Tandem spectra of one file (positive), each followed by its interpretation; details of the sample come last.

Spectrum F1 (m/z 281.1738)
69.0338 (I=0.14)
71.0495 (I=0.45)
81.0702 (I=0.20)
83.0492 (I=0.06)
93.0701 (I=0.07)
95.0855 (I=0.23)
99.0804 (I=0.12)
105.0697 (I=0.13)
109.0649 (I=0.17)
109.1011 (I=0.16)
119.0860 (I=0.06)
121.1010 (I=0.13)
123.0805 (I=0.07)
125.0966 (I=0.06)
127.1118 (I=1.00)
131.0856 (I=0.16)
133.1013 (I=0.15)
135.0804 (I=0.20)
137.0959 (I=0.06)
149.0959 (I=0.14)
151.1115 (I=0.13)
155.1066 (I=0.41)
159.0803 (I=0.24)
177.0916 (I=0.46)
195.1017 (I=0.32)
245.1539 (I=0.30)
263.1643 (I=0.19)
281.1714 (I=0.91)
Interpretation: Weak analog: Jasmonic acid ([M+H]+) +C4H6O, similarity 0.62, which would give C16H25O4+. Ranked ion formulas (unconfirmed): C16H25O4+ (95% of fragment height). If right, neutral C16H24O4, [M+H]+. If C16H25O4+: main product ions: 263.1643 C16H23O3+, 245.1539 C16H21O2+, 195.1017 C11H15O3+, 177.0916 C11H13O2+, 155.1066 C9H15O2+, 151.1115 C10H15O+, 149.0959 C10H13O+, 137.0959 C9H13O+, 135.0804 C9H11O+, 133.1013 C10H13+, 131.0856 C10H11+, 127.1118 C8H15O+, 125.0966 C8H13O+, 123.0805 C8H11O+, 121.1010 C9H13+, 119.0860 C9H11+, 109.1011 C8H13+, 109.0649 C7H9O+, 105.0697 C8H9+, 99.0804 C6H11O+, 95.0855 C7H11+, 93.0701 C7H9+, 83.0492 C5H7O+, 81.0702 C6H9+, 71.0495 C4H7O+, 69.0338 C4H5O+. Mass differences fit H2O to 263.1643, 2 H2O to 245.1539. Eluted at 238 s.

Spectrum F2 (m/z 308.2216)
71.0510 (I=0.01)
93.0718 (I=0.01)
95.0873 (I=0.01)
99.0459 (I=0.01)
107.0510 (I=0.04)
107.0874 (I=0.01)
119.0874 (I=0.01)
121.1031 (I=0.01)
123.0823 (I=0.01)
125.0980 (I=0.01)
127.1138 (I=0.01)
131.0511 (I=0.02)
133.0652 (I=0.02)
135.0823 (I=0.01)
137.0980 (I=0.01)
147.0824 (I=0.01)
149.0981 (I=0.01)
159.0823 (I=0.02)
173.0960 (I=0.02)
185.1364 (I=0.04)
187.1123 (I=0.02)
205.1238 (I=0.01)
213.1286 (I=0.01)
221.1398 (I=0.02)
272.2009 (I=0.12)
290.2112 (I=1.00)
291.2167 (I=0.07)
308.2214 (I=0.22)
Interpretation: Ion C18H30NO3+, likely [M+H]+ of C18H29NO3; structure open. This scan alone may not settle the call. Confidence 0.87. Eluted at 235 s.
Peak assignments: 272.2009: C18H26NO+ | 290.2112: C18H28NO2+ | 308.2214: C18H30NO3+ (precursor)
Possible structures for C18H29NO3 [M+H]+ (probability): O=C(O)CCCCCCCCCCCC(O)c1cccnc1 (in silico): 8% | 12-(4-hydroxyanilino)dodecanoic acid, O=C(O)CCCCCCCCCCCNc1ccc(O)cc1: 4% | 1-hydroxy-12-(5-hydroxy-6-methylpyridin-2-yl)dodecan-6-one, Cc1nc(CCCCCCC(=O)CCCCCO)ccc1O: 3% | not listed: 85%

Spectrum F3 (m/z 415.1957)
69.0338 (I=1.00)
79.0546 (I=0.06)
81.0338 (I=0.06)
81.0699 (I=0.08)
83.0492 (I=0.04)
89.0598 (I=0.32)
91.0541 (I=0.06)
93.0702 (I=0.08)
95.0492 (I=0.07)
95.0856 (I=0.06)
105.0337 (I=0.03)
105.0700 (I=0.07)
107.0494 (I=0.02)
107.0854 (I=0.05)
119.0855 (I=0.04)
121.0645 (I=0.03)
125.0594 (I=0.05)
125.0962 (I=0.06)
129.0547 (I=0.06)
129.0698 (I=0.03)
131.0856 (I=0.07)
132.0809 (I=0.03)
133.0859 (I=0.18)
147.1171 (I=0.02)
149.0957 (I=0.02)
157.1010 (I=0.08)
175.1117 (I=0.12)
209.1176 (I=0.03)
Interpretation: Ion C20H31O9+, likely [M+H]+ of C20H30O9; structure open. Confidence 0.82. Eluted at 232 s.
Peak assignments: 69.0338: C4H5O+ | 79.0546: C6H7+ | 81.0338: C5H5O+ | 81.0699: C6H9+ | 89.0598: C4H9O2+ | 91.0541: C7H7+ | 93.0702: C7H9+ | 95.0492: C6H7O+ | 95.0856: C7H11+ | 105.0700: C8H9+ | 107.0854: C8H11+ | 125.0594: C7H9O2+ | 125.0962: C8H13O+ | 129.0547: C6H9O3+ | 131.0856: C10H11+ | 133.0859: C6H13O3+ | 157.1010: C12H13+ | 175.1117: C12H15O+

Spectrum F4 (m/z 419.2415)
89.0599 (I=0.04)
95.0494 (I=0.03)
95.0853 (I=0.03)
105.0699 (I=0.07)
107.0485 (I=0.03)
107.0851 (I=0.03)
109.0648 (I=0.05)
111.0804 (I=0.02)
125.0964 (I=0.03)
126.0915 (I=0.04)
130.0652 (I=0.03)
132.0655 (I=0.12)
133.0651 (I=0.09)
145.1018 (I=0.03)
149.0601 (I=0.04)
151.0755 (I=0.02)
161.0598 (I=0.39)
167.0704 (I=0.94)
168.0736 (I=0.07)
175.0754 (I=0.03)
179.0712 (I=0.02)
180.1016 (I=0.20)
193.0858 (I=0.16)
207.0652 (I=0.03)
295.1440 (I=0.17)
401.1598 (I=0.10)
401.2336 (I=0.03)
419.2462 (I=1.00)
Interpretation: Fragments with one fitting formula: 132.0655 C5H10NO3+, 105.0699 C8H9+. Eluted at 236 s.

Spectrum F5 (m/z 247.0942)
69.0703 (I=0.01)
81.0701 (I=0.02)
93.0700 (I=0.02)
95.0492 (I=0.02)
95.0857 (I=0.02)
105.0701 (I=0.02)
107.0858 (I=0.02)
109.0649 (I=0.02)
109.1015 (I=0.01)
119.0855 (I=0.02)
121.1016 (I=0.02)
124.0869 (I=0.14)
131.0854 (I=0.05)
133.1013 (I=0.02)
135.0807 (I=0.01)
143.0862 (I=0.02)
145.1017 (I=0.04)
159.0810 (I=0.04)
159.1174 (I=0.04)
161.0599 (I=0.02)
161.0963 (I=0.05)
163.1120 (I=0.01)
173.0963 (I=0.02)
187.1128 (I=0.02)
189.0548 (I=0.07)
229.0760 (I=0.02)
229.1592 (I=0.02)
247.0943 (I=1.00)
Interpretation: Tentative composition C12H16NaO4+. This scan alone may not settle the call. Confidence 0.75. Eluted at 236 s.
Peak assignments: 69.0703: C5H9+ | 81.0701: C6H9+ | 93.0700: C7H9+ | 95.0492: C6H7O+ | 95.0857: C7H11+ | 105.0701: C8H9+ | 107.0858: C8H11+ | 109.0649: C7H9O+ | 109.1015: C8H13+ | 119.0855: C9H11+ | 121.1016: C9H13+ | 131.0854: C10H11+ | 133.1013: C10H13+ | 135.0807: C9H11O+ | 143.0862: C11H11+ | 145.1017: C11H13+ | 159.0810: C11H11O+ | 161.0599: C10H9O2+ | 161.0963: C11H13O+ | 163.1120: C11H15O+ | 173.0963: C12H13O+ | 247.0943: C12H16NaO4+ (precursor)

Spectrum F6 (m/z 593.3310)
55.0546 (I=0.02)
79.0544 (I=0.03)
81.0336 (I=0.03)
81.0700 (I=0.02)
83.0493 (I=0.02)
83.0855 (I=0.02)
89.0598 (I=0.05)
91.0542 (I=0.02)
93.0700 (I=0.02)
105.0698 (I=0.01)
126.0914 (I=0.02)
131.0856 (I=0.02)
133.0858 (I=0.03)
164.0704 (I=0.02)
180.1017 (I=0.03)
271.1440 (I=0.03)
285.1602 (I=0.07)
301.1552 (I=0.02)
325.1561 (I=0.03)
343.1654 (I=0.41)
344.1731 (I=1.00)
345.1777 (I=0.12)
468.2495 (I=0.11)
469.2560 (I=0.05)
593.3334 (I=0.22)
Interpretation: Ion C33H45N4O6+, likely [M+H]+ of C33H44N4O6; structure open. Confidence 0.73. Eluted at 229 s.
Peak assignments: 285.1602: C17H21N2O2+ | 343.1654: C19H23N2O4+ | 344.1731: C19H24N2O4+• | 468.2495: C26H34N3O5+ | 593.3334: C33H45N4O6+ (precursor)
Possible structures for C33H44N4O6 [M+H]+ (probability): CCC1=C(C)C(Cc2[nH]c(C=C3N=C(CC4NC(=O)C(C)C4CC)C(C)=C3CCC(=O)O)c(CCC(=O)O)c2C)NC1=O (in silico): 16% | not listed: 84%

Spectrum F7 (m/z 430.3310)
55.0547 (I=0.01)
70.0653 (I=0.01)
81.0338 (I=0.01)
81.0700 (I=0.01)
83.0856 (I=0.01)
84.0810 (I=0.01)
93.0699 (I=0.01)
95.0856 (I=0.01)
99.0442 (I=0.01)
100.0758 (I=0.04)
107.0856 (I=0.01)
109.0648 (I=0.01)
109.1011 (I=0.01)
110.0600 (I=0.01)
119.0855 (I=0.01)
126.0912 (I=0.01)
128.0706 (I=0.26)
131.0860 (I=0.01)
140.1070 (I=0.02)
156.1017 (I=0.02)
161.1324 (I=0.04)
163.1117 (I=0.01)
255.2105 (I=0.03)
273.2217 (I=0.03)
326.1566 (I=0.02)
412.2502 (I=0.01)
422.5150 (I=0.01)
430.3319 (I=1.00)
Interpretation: Ion C27H44NO3+, likely [M+H]+ of C27H43NO3; structure open. Confidence 0.90. Eluted at 232 s.
Peak assignments: 81.0338: C5H5O+ | 100.0758: C5H10NO+ | 107.0856: C8H11+ | 128.0706: C6H10NO2+ | 140.1070: C8H14NO+ | 156.1017: C8H14NO2+ | 161.1324: C12H17+ | 255.2105: C19H27+ | 273.2217: C19H29O+ | 430.3319: C27H44NO3+ (precursor)

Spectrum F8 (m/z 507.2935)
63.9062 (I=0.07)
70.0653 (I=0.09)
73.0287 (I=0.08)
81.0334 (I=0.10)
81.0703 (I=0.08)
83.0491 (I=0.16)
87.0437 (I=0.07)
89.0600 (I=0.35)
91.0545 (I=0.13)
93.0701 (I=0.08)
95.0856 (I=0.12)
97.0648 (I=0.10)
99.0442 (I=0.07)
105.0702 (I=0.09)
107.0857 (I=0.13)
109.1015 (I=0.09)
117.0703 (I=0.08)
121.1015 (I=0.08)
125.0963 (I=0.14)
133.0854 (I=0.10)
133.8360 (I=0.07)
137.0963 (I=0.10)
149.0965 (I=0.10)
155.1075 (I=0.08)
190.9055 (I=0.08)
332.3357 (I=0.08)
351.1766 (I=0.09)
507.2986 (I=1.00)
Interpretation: Fragments with one fitting formula: 155.1075 C9H15O2+, 149.0965 C10H13O+, 137.0963 C9H13O+, 125.0963 C8H13O+, 121.1015 C9H13+, 117.0703 C9H9+, 109.1015 C8H13+, 107.0857 C8H11+, 105.0702 C8H9+, 99.0442 C5H7O2+, 97.0648 C6H9O+, 95.0856 C7H11+, 93.0701 C7H9+, 91.0545 C7H7+, 89.0600 C4H9O2+, 87.0437 C4H7O2+, 83.0491 C5H7O+, 81.0703 C6H9+, 81.0334 C5H5O+, 73.0287 C3H5O2+, 70.0653 C4H8N+. Often a marker: 91.0545 (benzyl or tropylium), 89.0600 (polyethylene glycol unit), 70.0653 (proline immonium); isomers are possible. Eluted at 237 s.

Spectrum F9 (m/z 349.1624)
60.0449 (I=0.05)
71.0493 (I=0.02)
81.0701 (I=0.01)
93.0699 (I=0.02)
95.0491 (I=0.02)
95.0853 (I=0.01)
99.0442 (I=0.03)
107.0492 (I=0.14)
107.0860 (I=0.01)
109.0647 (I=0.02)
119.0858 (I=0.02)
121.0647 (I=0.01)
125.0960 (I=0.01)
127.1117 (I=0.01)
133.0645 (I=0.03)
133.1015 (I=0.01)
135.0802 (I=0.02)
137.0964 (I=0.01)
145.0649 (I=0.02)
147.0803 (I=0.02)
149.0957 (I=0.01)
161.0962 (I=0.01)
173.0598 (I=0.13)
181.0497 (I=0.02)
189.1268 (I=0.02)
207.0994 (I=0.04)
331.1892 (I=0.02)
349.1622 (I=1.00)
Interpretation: Tentative composition C17H26NaO6+. Another ion of the same compound would help confirm this. Confidence 0.63. Eluted at 229 s.
Peak assignments: 71.0493: C4H7O+ | 81.0701: C6H9+ | 93.0699: C7H9+ | 95.0491: C6H7O+ | 95.0853: C7H11+ | 99.0442: C5H7O2+ | 107.0492: C7H7O+ | 107.0860: C8H11+ | 109.0647: C7H9O+ | 119.0858: C9H11+ | 121.0647: C8H9O+ | 125.0960: C8H13O+ | 127.1117: C8H15O+ | 133.0645: C9H9O+ | 133.1015: C10H13+ | 135.0802: C9H11O+ | 137.0964: C9H13O+ | 145.0649: C10H9O+ | 147.0803: C10H11O+ | 149.0957: C10H13O+ | 161.0962: C11H13O+ | 173.0598: C11H9O2+ | 181.0497: C9H9O4+ | 189.1268: C13H17O+ | 207.0994: C10H16NaO3+ | 349.1622: C17H26NaO6+ (precursor)

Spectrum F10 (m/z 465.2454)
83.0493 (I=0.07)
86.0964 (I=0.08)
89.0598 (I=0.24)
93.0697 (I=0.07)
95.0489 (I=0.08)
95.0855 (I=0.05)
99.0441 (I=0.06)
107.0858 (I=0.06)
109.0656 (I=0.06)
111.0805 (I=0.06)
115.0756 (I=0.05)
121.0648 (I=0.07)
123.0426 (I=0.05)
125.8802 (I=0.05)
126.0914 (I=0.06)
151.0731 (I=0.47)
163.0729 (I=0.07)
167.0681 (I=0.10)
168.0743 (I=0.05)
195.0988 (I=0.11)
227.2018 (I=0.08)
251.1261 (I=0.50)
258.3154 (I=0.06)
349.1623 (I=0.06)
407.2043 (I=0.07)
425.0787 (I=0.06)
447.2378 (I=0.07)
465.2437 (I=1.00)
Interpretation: Fragments with one fitting formula: 126.0914 C7H12NO+, 121.0648 C8H9O+, 115.0756 C6H11O2+, 111.0805 C7H11O+, 109.0656 C7H9O+, 107.0858 C8H11+, 99.0441 C5H7O2+, 95.0855 C7H11+, 93.0697 C7H9+, 89.0598 C4H9O2+, 86.0964 C5H12N+, 83.0493 C5H7O+. Often a marker: 89.0598 (polyethylene glycol unit), 86.0964 (leucine or isoleucine immonium); isomers are possible. Eluted at 231 s.

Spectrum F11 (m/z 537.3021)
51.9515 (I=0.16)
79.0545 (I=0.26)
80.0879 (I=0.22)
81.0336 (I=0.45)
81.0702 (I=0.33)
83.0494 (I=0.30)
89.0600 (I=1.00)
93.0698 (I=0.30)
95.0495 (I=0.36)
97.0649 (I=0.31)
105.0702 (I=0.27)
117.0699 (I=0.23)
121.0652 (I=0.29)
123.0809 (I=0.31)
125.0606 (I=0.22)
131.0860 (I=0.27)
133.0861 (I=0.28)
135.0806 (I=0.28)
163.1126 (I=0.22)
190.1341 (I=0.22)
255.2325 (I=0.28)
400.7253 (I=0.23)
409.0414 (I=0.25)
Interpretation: Fragments with one fitting formula: 135.0806 C9H11O+, 133.0861 C6H13O3+, 131.0860 C10H11+, 123.0809 C8H11O+, 121.0652 C8H9O+, 117.0699 C9H9+, 105.0702 C8H9+, 97.0649 C6H9O+, 95.0495 C6H7O+, 93.0698 C7H9+, 89.0600 C4H9O2+, 83.0494 C5H7O+, 81.0702 C6H9+, 81.0336 C5H5O+, 79.0545 C6H7+. Often a marker: 133.0861 (polyethylene glycol unit), 89.0600 (polyethylene glycol unit); isomers are possible. Eluted at 231 s.

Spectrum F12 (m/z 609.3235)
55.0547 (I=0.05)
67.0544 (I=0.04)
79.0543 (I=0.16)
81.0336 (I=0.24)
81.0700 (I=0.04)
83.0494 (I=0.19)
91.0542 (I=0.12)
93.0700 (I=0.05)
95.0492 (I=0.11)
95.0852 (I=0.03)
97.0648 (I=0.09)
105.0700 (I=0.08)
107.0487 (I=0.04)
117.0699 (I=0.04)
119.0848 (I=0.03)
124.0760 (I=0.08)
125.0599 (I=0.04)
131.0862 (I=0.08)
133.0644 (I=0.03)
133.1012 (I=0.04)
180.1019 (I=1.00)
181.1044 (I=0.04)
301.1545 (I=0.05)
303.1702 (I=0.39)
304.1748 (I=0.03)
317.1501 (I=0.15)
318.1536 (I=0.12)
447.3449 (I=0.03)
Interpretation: Ranked ion formulas (unconfirmed): C27H49N2O13+ (97% of fragment height). Fragments with one fitting formula: 131.0862 C10H11+, 124.0760 C7H10NO+, 105.0700 C8H9+, 97.0648 C6H9O+, 95.0492 C6H7O+, 91.0542 C7H7+, 83.0494 C5H7O+, 81.0336 C5H5O+, 79.0543 C6H7+. Eluted at 239 s.

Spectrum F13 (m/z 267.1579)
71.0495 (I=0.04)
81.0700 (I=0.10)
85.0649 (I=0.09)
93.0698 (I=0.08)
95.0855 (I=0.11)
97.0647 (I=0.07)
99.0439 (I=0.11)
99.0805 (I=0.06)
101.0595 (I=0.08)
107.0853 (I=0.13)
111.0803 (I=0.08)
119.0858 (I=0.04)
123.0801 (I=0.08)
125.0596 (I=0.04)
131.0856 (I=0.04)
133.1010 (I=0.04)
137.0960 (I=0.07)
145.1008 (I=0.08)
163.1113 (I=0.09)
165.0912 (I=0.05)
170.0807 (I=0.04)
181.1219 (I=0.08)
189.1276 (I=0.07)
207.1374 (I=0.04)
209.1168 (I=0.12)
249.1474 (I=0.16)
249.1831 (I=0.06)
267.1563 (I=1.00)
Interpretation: Mass differences fit H2O to 249.1474, C2H4O2 to 207.1374. Fragments with one fitting formula: 145.1008 C11H13+, 137.0960 C9H13O+, 133.1010 C10H13+, 131.0856 C10H11+, 125.0596 C7H9O2+, 119.0858 C9H11+, 107.0853 C8H11+, 99.0805 C6H11O+, 97.0647 C6H9O+, 95.0855 C7H11+, 93.0698 C7H9+, 85.0649 C5H9O+, 81.0700 C6H9+, 71.0495 C4H7O+. Eluted at 236 s.

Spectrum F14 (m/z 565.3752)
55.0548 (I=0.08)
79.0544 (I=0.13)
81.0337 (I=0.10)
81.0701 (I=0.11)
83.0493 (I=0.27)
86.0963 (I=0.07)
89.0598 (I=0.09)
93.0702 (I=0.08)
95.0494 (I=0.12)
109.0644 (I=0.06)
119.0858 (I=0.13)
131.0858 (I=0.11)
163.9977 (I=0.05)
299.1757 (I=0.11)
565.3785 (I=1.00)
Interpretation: Fragments with one fitting formula: 131.0858 C10H11+, 119.0858 C9H11+, 95.0494 C6H7O+, 93.0702 C7H9+, 89.0598 C4H9O2+, 86.0963 C5H12N+, 83.0493 C5H7O+, 81.0701 C6H9+, 81.0337 C5H5O+, 79.0544 C6H7+, 55.0548 C4H7+. Often a marker: 89.0598 (polyethylene glycol unit), 86.0963 (leucine or isoleucine immonium); isomers are possible. Eluted at 231 s.

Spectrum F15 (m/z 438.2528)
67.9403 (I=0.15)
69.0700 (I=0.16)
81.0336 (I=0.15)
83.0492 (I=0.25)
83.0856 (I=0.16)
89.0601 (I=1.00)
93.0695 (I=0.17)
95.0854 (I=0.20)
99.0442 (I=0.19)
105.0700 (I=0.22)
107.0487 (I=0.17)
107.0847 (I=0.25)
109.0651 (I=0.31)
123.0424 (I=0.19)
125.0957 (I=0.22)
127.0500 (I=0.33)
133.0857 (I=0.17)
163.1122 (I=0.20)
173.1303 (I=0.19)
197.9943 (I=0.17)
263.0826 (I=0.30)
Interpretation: Fragments with one fitting formula: 163.1122 C11H15O+, 127.0500 C5H7N2O2+, 109.0651 C7H9O+, 105.0700 C8H9+, 99.0442 C5H7O2+, 95.0854 C7H11+, 93.0695 C7H9+, 89.0601 C4H9O2+, 83.0856 C6H11+, 83.0492 C5H7O+, 81.0336 C5H5O+, 69.0700 C5H9+. Often a marker: 89.0601 (polyethylene glycol unit); isomers are possible. Eluted at 238 s.

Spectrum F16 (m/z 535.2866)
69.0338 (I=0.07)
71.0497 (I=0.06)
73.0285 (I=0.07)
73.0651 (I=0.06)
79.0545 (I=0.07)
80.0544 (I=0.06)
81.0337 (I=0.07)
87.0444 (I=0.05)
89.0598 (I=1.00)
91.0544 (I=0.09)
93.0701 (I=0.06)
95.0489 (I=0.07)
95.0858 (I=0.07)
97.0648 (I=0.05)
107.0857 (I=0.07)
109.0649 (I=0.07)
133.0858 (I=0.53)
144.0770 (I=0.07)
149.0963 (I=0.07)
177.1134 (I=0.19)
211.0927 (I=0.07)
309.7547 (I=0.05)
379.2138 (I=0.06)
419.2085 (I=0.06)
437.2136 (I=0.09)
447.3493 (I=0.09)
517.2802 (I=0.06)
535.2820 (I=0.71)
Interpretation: Ranked ion formulas (unconfirmed): C25H39N6O7+ (92% of fragment height). Fragments with one fitting formula: 149.0963 C10H13O+, 144.0770 C5H10N3O2+, 109.0649 C7H9O+, 107.0857 C8H11+, 97.0648 C6H9O+, 95.0858 C7H11+, 93.0701 C7H9+, 91.0544 C7H7+, 89.0598 C4H9O2+, 87.0444 C4H7O2+, 81.0337 C5H5O+, 79.0545 C6H7+, 73.0651 C4H9O+, 73.0285 C3H5O2+, 71.0497 C4H7O+, 69.0338 C4H5O+. Often a marker: 89.0598 (polyethylene glycol unit); isomers are possible. Eluted at 234 s.

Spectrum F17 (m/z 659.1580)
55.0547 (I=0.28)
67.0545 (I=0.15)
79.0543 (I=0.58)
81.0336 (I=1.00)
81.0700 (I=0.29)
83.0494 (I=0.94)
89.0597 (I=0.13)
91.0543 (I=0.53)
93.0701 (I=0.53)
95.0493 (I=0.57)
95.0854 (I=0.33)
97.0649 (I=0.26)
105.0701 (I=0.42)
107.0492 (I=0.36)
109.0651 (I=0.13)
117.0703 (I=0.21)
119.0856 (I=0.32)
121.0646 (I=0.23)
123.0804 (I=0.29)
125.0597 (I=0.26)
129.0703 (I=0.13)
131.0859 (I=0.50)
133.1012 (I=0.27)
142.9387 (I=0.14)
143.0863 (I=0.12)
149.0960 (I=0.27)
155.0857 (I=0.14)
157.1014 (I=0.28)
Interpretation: Ranked ion formulas (unconfirmed): C31H31O16+ (100% of fragment height). Fragments with one fitting formula: 157.1014 C12H13+, 155.0857 C12H11+, 149.0960 C10H13O+, 143.0863 C11H11+, 133.1012 C10H13+, 131.0859 C10H11+, 129.0703 C10H9+, 125.0597 C7H9O2+, 123.0804 C8H11O+, 119.0856 C9H11+, 117.0703 C9H9+, 109.0651 C7H9O+, 107.0492 C7H7O+, 105.0701 C8H9+, 97.0649 C6H9O+, 95.0854 C7H11+, 95.0493 C6H7O+, 93.0701 C7H9+, 91.0543 C7H7+, 89.0597 C4H9O2+, 83.0494 C5H7O+, 81.0700 C6H9+, 81.0336 C5H5O+, 79.0543 C6H7+, 67.0545 C5H7+, 55.0547 C4H7+. Often a marker: 91.0543 (benzyl or tropylium); isomers are possible. Eluted at 235 s.

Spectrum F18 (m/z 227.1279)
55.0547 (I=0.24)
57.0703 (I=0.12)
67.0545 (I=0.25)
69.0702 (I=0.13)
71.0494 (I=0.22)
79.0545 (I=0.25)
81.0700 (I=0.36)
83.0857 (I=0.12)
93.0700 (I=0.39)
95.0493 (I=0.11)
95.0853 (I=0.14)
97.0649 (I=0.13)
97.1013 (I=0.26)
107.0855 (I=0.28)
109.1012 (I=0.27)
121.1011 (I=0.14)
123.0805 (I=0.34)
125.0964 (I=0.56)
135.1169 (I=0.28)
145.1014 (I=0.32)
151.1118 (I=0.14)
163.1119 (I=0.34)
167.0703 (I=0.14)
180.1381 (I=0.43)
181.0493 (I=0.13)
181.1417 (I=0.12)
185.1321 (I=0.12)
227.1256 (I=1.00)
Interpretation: Mass differences fit CH2O2 + H2O to 163.1119, C5H8O4 to 95.0853, C6H10O4 to 81.0700. Fragments with one fitting formula: 163.1119 C11H15O+, 151.1118 C10H15O+, 135.1169 C10H15+, 125.0964 C8H13O+, 123.0805 C8H11O+, 121.1011 C9H13+, 109.1012 C8H13+, 107.0855 C8H11+, 97.1013 C7H13+, 97.0649 C6H9O+, 95.0853 C7H11+, 95.0493 C6H7O+, 93.0700 C7H9+, 83.0857 C6H11+, 81.0700 C6H9+, 79.0545 C6H7+, 71.0494 C4H7O+, 69.0702 C5H9+, 67.0545 C5H7+, 57.0703 C4H9+, 55.0547 C4H7+. Eluted at 233 s.

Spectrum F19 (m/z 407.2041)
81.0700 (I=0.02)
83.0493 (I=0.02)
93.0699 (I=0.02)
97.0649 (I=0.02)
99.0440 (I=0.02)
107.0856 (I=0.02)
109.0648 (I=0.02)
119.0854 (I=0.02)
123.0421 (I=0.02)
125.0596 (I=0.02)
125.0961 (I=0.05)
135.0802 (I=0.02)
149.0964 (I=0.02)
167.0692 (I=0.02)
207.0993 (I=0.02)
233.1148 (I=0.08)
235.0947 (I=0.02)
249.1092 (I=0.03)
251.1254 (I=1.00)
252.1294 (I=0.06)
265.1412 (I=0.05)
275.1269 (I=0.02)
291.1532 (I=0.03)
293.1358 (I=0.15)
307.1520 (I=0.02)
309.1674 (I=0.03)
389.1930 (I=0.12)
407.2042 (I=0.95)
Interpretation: Ion C20H32NaO7+, likely [M+Na]+ of C20H32O7; structure open. This scan alone may not settle the call. Confidence 0.85. Eluted at 229 s.
Peak assignments: 125.0961: C8H13O+ | 233.1148: C12H18NaO3+ | 251.1254: C12H20NaO4+ | 265.1412: C13H22NaO4+ | 293.1358: C14H22NaO5+ | 389.1930: C20H30NaO6+ | 407.2042: C20H32NaO7+ (precursor)

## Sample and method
Sample origin: Homo sapiens
MS platform: Q Exactive
Run details: material: feces; swab type: S2; extract: 100% water; method: C18 RP-UHPLC Q Exactive positive
Dataset: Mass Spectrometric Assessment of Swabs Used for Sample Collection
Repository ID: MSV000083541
